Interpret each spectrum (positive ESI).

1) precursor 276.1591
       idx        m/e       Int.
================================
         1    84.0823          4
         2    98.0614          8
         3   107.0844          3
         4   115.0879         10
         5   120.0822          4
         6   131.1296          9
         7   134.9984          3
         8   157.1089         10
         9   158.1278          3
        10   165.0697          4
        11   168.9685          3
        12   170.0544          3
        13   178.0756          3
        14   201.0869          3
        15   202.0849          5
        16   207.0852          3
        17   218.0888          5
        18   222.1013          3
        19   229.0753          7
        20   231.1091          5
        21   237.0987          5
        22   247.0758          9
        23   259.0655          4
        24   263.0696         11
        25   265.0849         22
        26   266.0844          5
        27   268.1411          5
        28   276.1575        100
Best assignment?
Ion formula probably C16H22NO3+. RT 2.4 min.

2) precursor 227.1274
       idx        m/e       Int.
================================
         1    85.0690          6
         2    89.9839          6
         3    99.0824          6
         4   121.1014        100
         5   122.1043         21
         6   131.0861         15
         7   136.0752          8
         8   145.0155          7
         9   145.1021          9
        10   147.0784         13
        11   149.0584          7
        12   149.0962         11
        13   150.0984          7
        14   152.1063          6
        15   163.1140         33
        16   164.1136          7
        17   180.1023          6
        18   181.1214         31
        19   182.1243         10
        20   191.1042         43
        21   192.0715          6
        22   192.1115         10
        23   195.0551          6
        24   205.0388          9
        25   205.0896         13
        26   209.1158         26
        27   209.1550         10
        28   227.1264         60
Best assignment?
Ion formula C12H19O4+; adduct and structure open. This scan alone may not settle the call. RT 2.4 min.

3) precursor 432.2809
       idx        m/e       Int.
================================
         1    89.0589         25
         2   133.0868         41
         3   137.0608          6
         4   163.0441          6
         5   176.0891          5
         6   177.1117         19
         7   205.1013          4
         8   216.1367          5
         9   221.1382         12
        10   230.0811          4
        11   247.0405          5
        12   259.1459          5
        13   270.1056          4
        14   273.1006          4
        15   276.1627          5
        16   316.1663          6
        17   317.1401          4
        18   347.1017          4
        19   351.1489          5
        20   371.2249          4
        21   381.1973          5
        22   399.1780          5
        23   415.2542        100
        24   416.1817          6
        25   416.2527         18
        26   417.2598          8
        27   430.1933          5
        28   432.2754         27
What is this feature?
[M+NH4]+ of C18H38O10; best candidate, uncertain: Nonaethylene glycol, OCCOCCOCCOCCOCCOCCOCCOCCOCCO. Another ion of the same compound would help confirm this. RT 2.4 min.
Peak assignments: 432.2754 C18H42NO10+ (precursor) | 415.2542 C18H39O10+ loss of NH3 | 221.1382 C10H21O5+ | 205.1013 C16H13+ | 177.1117 C8H17O4+ | 89.0589 C4H9O2+

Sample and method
Organism: Homo sapiens
Instrument: maXis
Preparation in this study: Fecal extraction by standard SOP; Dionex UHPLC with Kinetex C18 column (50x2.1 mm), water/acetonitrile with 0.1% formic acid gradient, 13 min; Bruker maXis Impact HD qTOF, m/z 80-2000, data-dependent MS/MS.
Run details: material: feces
Data set: Danone fermentation study
